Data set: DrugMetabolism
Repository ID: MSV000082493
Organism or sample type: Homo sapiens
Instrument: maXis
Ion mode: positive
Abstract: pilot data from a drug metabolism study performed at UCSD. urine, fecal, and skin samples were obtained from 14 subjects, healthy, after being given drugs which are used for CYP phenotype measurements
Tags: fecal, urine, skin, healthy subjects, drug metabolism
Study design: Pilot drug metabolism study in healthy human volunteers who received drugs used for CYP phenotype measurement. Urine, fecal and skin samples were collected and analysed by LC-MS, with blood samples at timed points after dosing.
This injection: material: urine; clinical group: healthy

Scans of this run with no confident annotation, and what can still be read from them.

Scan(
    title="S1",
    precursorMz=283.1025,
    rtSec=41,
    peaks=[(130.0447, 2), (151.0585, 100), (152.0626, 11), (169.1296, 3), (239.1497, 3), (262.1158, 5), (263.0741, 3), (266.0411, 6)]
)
The ion is C11H15N4O5+. A better scan would help confirm this.
Peaks:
  151.0585: C5H11O5+

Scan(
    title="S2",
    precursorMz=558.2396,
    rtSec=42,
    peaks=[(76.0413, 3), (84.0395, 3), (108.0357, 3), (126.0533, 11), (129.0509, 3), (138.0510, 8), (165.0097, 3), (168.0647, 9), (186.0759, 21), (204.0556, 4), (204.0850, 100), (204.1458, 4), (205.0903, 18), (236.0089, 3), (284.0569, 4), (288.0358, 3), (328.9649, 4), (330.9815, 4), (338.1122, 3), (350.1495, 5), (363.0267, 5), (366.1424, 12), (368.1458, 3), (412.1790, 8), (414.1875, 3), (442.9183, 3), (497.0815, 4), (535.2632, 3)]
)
C22H40NO15+; most likely C22H39NO15 as [M+H]+. No structure assigned.
Peaks:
  412.1790: C16H30NO11+
  204.0850: C8H14NO5+
  186.0759: C8H12NO4+
  168.0647: C8H10NO3+
  126.0533: C6H8NO2+
Candidates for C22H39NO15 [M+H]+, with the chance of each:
  COC1C(CO)OC(OC2C(O)C(CO)OC(O)C2NC(C)=O)C(OC2OC(C)C(O)C(O)C2OC)C1O: 10%
  none of these: 90%

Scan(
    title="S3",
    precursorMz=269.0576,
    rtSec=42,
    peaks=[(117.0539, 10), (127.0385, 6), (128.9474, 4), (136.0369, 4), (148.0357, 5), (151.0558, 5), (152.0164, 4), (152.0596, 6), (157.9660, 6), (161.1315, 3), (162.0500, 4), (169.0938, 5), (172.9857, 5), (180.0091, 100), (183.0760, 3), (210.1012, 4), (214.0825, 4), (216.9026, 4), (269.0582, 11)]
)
Ion formula probably C11H13N2O4S+. A better scan would help confirm this.
Peaks:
  269.0582: precursor
  180.0091: C8H6NO2S+ (C3H7NO2 lost)
  152.0164: C7H6NOS+
  151.0558: C9H11S+
  127.0385: C6H7O3+
  117.0539: C5H9O3+

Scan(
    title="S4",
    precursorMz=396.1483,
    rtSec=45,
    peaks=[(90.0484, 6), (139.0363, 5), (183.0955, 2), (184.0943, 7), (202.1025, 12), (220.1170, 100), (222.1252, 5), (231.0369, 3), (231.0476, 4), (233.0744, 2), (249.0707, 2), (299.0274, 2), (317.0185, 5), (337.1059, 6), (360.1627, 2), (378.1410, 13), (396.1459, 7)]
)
C15H26NO11+; most likely C15H25NO11 as [M+H]+. No structure assigned. A better scan would help confirm this.
Peaks:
  396.1459: precursor
  378.1410: C15H24NO10+ (H2O lost)
  220.1170: C9H18NO5+
  184.0943: C9H14NO3+

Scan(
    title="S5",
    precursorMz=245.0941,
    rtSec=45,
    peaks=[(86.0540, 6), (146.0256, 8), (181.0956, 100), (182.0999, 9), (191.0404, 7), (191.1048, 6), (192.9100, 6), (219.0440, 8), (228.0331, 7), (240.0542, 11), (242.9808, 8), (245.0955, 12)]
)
C10H17N2O3S+; most likely C10H16N2O3S as [M+H]+. No structure assigned. A better scan would help confirm this.
Peaks:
  245.0955: precursor
  181.0956: C9H13N2O2+ (CH4OS lost)
  146.0256: C5H8NO2S+ (C5H9NO lost)

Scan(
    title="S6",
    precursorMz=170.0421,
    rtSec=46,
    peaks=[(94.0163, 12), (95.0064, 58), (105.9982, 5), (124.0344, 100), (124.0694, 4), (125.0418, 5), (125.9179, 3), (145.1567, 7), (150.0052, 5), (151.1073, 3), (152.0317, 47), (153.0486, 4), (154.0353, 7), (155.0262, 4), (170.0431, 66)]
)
Neutral losses: H2O to 152.0317.

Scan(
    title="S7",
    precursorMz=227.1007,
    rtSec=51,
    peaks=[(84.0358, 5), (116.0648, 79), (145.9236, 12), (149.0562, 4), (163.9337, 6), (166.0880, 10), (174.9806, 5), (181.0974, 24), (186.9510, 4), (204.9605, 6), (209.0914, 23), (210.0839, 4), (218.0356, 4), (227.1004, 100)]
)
The ion is C10H15N2O4+. A better scan would help confirm this.

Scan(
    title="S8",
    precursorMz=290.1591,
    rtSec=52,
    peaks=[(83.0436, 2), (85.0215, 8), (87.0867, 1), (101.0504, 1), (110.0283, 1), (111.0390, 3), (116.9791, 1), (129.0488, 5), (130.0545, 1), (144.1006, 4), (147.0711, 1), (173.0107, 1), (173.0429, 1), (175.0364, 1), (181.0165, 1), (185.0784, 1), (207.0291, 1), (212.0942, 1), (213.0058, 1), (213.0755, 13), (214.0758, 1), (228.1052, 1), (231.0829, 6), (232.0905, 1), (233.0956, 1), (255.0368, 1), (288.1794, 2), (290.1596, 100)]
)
C13H24NO6+; most likely C13H23NO6 as [M+H]+. No structure assigned. Likely class: Fatty Acyls. A better scan would help confirm this.
Peaks:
  290.1596: precursor
  231.0829: C10H15O6+ (C3H9N lost)
  213.0755: C10H13O5+ (C3H11NO lost)
  185.0784: C9H13O4+
  173.0429: C7H9O5+
  144.1006: C7H14NO2+
